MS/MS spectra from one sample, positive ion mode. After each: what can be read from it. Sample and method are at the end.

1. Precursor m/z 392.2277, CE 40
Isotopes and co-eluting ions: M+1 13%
	[113.060,1.00] [C6H9O2+]
	[69.034,0.12] [C4H5O+]
	[301.800,0.06]
	[149.024,0.04] [C8H5O3+]
What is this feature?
Tentatively C=C(C)C(=O)OCCOCCOCCOCCOCCOC(=O)C(=C)C or a related isomer (C18H30O8, [M+NH4]+). Confidence 0.52. Observed at 2.7 min.
Chance of each structure for C18H30O8 [M+NH4]+: C=C(C)C(=O)OCCOCCOCCOCCOCCOC(=O)C(=C)C: 0.37; not listed: 0.63

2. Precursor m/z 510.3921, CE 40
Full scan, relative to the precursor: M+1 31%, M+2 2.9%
	[104.108,1.00] [C5H14NO+]
	[510.393,0.37] [C26H57NO6P+ (precursor)]
	[86.097,0.26] [C5H12N+]
	[449.241,0.26]
	[167.980,0.22]
	[184.074,0.20] [C5H15NO4P+]
	[124.938,0.19]
	[125.000,0.18] [C2H6O4P+]
	[60.082,0.12] [C3H10N+]
	[62.983,0.05]
	[71.074,0.03]
	[98.985,0.03]
	[301.798,0.03]
	[57.071,0.02]
What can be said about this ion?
Ion C26H57NO6P+, likely [M+H]+ of C26H56NO6P; structure open. Confidence 0.88. Observed at 2.7 min.

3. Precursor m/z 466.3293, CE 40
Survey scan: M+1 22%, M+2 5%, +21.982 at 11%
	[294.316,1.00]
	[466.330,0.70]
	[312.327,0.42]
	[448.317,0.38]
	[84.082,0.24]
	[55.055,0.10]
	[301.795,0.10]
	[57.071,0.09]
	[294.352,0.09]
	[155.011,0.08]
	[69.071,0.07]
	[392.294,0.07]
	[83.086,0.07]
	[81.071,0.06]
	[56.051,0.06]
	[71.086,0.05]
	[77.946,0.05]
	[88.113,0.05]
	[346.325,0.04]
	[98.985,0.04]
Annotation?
Composition C23H49NO6P+; not identified further. Observed at 2.7 min.

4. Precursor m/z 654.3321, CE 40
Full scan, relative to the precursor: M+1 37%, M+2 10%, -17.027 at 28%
	[637.308,1.00] [C33H51O8P2+]
	[581.243,0.59]
	[337.024,0.54]
	[57.071,0.49] [C4H9+]
	[147.117,0.38] [C11H15+]
	[301.802,0.38]
	[83.050,0.34] [C5H7O+]
	[525.180,0.31]
	[393.089,0.29] [C15H23O8P2+]
	[61.906,0.18]
	[91.055,0.17] [C7H7+]
	[141.071,0.15] [C11H9+]
	[167.204,0.14]
	[108.846,0.12]
Best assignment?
Ion formula probably C33H54NO8P2+. Confidence 0.79. Observed at 2.7 min.
Chance of each structure for C33H50O8P2 [M+NH4]+: CC(C)(C)c1ccc(OP2(=O)OCC3(CO2)COP(=O)(Oc2ccc(C(C)(C)C)cc2C(C)(C)C)OC3)c(C(C)(C)C)c1: 0.51; not listed: 0.49

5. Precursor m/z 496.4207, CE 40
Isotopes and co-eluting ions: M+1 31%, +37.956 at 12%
	[89.060,1.00]
	[283.176,0.55] [C12H27O7+]
	[133.087,0.35]
	[301.778,0.30]
	[177.113,0.21]
	[184.073,0.20]
	[344.719,0.14]
	[301.814,0.14]
	[57.071,0.13] [C4H9+]
	[355.324,0.13]
	[456.998,0.11]
	[162.931,0.11]
	[52.035,0.10]
Best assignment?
Ion C26H58NO7+, likely [M+NH4]+ of C26H54O7; structure open. Confidence 0.74. Observed at 2.7 min.
Chance of each structure for C26H54O7 [M+NH4]+: 3,6,9,12,15,18-Hexaoxadotriacontan-1-ol, CCCCCCCCCCCCCCOCCOCCOCCOCCOCCOCCO: 0.43; CCCCCCCCCCCCC(C)OCCOCCOCCOCCOCCOCCO (in silico): 0.03; not listed: 0.54

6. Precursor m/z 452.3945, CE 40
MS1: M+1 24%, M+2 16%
	[239.150,1.00] [C10H23O6+]
	[89.061,1.00]
	[133.087,0.51]
	[301.809,0.28]
	[301.773,0.25]
	[69.071,0.16] [C5H9+]
	[195.122,0.15]
	[183.233,0.13]
	[127.975,0.12]
What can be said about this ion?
[M+NH4]+ of C24H50O6; probably CCCCCCCCCCCCCCOCCOCCOCCOCCOCCO or a near isomer. Confidence 0.72. Observed at 2.7 min.
Chance of each structure for C24H50O6 [M+NH4]+: CCCCCCCCCCCCCCOCCOCCOCCOCCOCCO: 0.72; not listed: 0.28

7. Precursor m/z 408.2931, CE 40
	[195.123,1.00]
	[81.070,0.93] [C6H9+]
	[89.061,0.60]
	[301.810,0.48]
	[136.043,0.47] [C4H10NO2S+]
	[95.086,0.35] [C7H11+]
	[301.769,0.34]
	[121.102,0.30] [C9H13+]
	[93.071,0.27] [C7H9+]
	[107.086,0.26] [C8H11+]
	[133.087,0.23]
	[109.102,0.23] [C8H13+]
	[69.071,0.21] [C5H9+]
	[284.944,0.16]
	[77.009,0.14]
	[66.033,0.14]
What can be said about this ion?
Ion C24H42NO2S+, likely [M+H]+ of C24H41NO2S; structure open. Class: Prenol lipids. A better scan would help confirm this. Confidence 0.91. The spectrum may be mixed. Observed at 2.7 min.
Chance of each structure for C24H41NO2S [M+H]+: COC(=O)C(N)CSCC=C(C)CCC=C(C)CCC=C(C)CCC=C(C)C: 0.34; COC(=O)C(CS)NCC=C(C)CCC=C(C)CCC=C(C)CCC=C(C)C: 0.04; COC(=O)C(N)CSC(C=C(C)CCC=C(C)C)CC=C(C)CCC=C(C)C: 0.03; not listed: 0.59

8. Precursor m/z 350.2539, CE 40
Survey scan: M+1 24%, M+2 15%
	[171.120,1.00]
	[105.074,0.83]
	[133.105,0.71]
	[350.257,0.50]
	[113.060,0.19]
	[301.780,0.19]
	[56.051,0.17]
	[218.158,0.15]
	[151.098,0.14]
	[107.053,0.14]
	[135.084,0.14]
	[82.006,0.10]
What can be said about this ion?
Fragments with one fitting formula: 151.098 C6H15O4+, 113.060 C6H9O2+. Observed at 2.7 min.

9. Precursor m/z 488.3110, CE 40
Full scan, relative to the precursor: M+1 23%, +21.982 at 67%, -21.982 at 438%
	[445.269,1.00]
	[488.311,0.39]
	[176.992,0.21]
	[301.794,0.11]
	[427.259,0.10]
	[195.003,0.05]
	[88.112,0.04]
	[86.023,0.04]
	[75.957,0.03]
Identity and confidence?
Composition C23H48NNaO6P+; not identified further. Another ion of the same compound would help confirm this. Observed at 2.7 min.

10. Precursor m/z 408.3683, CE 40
	[81.071,1.00] [C6H9+]
	[195.123,0.66] [C8H19O5+]
	[136.043,0.53]
	[89.060,0.47]
	[95.086,0.43] [C7H11+]
	[69.071,0.37] [C5H9+]
	[121.102,0.28] [C9H13+]
	[107.086,0.26] [C8H11+]
	[57.071,0.23] [C4H9+]
	[93.071,0.19] [C7H9+]
	[149.133,0.19] [C11H17+]
	[109.102,0.17] [C8H13+]
	[67.055,0.17] [C5H7+]
	[133.086,0.16]
	[301.779,0.16]
	[123.118,0.14] [C9H15+]
	[329.735,0.14]
Best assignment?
Ion C22H50NO5+, likely [M+NH4]+ of C22H46O5; structure open. Class: Organooxygen compounds. A better scan would help confirm this. Confidence 0.80. The spectrum may be mixed. Observed at 2.7 min.
Chance of each structure for C22H46O5 [M+NH4]+: 2-[2-[2-(2-tetradecoxyethoxy)ethoxy]ethoxy]ethanol, CCCCCCCCCCCCCCOCCOCCOCCOCCO: 0.19; not listed: 0.81

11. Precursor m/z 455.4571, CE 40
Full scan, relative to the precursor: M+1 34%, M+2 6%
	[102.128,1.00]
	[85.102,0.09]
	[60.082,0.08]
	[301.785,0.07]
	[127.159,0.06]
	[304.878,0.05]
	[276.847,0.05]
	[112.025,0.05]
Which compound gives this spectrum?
Tentative formulas, best first: C28H59N2O2+ (47% of fragment height). Fragments with one fitting formula: 102.128 C6H16N+, 85.102 C6H13+. Observed at 2.7 min.

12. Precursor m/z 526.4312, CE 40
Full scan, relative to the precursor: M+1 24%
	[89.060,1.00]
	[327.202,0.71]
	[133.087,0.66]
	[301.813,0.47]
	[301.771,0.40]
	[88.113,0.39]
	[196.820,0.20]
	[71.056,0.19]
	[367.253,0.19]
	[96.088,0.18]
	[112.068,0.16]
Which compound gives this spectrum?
Ion formula probably C27H60NO8+. Observed at 2.7 min.

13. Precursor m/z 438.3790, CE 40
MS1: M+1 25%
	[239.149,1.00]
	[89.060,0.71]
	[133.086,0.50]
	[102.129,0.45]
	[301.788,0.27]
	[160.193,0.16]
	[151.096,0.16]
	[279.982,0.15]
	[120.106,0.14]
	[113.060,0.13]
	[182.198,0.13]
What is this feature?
Ion formula probably C23H52NO6+. A better scan would help confirm this. Observed at 2.7 min.

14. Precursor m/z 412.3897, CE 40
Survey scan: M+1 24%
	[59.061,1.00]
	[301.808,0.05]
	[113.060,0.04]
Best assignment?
Tentative formulas, best first: C24H50N3O2+ (79% of fragment height). If right, neutral C24H49N3O2, [M+H]+. If C24H50N3O2+: fragments: 113.060 C6H9O2+, 59.061 C2H7N2+. Observed at 2.7 min.

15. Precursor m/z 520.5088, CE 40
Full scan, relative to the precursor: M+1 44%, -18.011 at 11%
	[264.268,1.00]
	[520.510,0.86] [C34H66NO2+ (precursor)]
	[502.494,0.57]
	[301.796,0.44]
	[280.264,0.44] [C18H34NO+]
	[67.055,0.35] [C5H7+]
	[81.071,0.27] [C6H9+]
	[69.071,0.25] [C5H9+]
	[79.055,0.24] [C6H7+]
	[97.101,0.21] [C7H13+]
	[93.071,0.21] [C7H9+]
	[55.055,0.20] [C4H7+]
	[82.066,0.17] [C5H8N+]
	[57.071,0.16] [C4H9+]
	[83.086,0.15] [C6H11+]
	[220.822,0.14]
	[162.856,0.13]
	[118.096,0.13]
	[307.719,0.12]
	[160.951,0.12]
	[88.986,0.11]
	[343.122,0.11]
	[85.102,0.11] [C6H13+]
	[88.114,0.11] [C5H14N+]
	[95.087,0.11] [C7H11+]
	[236.202,0.10] [C15H26NO+]
Which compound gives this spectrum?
Composition C34H66NO2+; not identified further. Confidence 0.99. Observed at 2.7 min.

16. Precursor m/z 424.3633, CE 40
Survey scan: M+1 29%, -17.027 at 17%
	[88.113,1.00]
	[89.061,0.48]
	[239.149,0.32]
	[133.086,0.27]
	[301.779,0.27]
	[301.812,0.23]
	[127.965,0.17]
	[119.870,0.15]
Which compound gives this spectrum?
Composition C22H50NO6+; not identified further. A better scan would help confirm this. Confidence 0.97. Observed at 2.7 min.

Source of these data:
Species: Homo sapiens
Acquired on: Thermo Q Exactive HF hybrid Orbitrap
Treatment: mock infection (DMEM only)
Strain: A549
Time: 4 days
Material: A549 cells
Dataset: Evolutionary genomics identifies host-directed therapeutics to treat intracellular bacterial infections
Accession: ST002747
